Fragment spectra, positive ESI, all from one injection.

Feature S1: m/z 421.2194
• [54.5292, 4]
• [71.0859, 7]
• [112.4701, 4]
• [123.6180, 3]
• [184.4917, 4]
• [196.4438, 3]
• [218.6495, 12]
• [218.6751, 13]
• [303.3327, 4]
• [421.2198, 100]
Tentative composition C21H34NaO7+. Another ion of the same compound would help confirm this. RT 5.8 min.

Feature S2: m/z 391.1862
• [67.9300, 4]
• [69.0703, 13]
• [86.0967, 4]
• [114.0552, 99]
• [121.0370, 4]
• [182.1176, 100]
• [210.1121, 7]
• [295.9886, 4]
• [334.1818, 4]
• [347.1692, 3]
Tentative composition C20H27N2O6+. RT 3.5 min.
Fragment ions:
- m/z 69.0703 C5H9+
- m/z 86.0967 C5H12N+
- m/z 114.0552 C5H8NO2+
- m/z 182.1176 C10H16NO2+
- m/z 210.1121 C11H16NO3+

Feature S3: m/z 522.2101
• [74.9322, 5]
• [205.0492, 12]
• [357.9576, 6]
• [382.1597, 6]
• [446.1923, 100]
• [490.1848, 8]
Tentative composition C27H33NNaO8+. RT 4.3 min.

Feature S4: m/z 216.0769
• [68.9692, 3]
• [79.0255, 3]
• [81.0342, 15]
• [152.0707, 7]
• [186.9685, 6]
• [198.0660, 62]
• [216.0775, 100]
Ion C11H10N3O2+, likely [M+H]+ of C11H9N3O2; structure open. RT 0.5 min.
Chance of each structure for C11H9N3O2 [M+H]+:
- Pirquinozol, O=c1[nH]c2ccccc2c2cc(CO)nn12 0.11
- N-(3-hydroxy-2-pyridinyl)pyridine-3-carboxamide, O=C(Nc1ncccc1O)c1cccnc1 0.08
- O=C(Nc1ccccc1O)c1cccnn1 (in silico) 0.06
- something else 0.75
Fragment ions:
- m/z 81.0342 C5H5O+
- m/z 198.0660 C11H8N3O+
- m/z 216.0775 C11H10N3O2+ precursor

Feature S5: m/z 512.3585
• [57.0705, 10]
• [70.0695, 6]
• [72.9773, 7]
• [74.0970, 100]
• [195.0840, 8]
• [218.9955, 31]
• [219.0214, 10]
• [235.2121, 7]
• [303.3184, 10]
Tentative composition C28H50NO7+. RT 5.4 min.
Fragment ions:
- m/z 57.0705 C4H9+
- m/z 74.0970 C4H12N+

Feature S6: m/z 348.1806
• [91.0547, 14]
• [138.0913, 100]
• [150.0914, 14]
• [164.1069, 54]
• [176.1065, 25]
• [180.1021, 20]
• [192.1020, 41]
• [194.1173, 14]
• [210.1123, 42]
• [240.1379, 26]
Ion C19H26NO5+, likely [M+H]+ of C19H25NO5; structure open. RT 3.5 min.
Fragment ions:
- m/z 91.0547 C7H7+
- m/z 138.0913 C8H12NO+
- m/z 150.0914 C9H12NO+
- m/z 164.1069 C10H14NO+
- m/z 176.1065 C11H14NO+
- m/z 180.1021 C10H14NO2+
- m/z 192.1020 C11H14NO2+
- m/z 194.1173 C11H16NO2+
- m/z 210.1123 C11H16NO3+
- m/z 240.1379 C16H18NO+

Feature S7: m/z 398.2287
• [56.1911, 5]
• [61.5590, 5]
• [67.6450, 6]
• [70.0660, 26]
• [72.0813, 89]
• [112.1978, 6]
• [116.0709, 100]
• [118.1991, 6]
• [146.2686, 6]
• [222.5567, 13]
Ion C19H32N3O6+, likely [M+H]+ of C19H31N3O6; structure open. RT 2.8 min.
Fragment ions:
- m/z 70.0660 C4H8N+
- m/z 72.0813 C4H10N+
- m/z 116.0709 C5H10NO2+

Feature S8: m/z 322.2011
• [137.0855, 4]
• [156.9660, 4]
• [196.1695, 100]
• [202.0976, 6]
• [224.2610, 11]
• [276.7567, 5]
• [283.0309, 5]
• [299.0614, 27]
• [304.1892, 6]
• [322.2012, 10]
Tentative composition C18H28NO4+. RT 2.6 min.
Fragment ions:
- m/z 196.1695 C12H22NO+
- m/z 322.2012 C18H28NO4+ precursor

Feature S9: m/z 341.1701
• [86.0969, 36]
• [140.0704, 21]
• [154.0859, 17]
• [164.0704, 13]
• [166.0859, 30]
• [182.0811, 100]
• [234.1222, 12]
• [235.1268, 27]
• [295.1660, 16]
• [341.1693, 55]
Neutral losses: CH2O2 to 295.1660. Low-mass fragments fit 86.0969 C5H12N+. Possible markers: 86.0969 (leucine or isoleucine immonium). No confident formula. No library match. RT 3.1 min.

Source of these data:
Organisms in the study include: Botrytis cinerea, Bacillus subtilis
Mass spectrometer: Q Exactive HF
Sample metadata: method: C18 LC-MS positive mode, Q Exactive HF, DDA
Data set: Botrytis-Bacillus - Interaction
Accession: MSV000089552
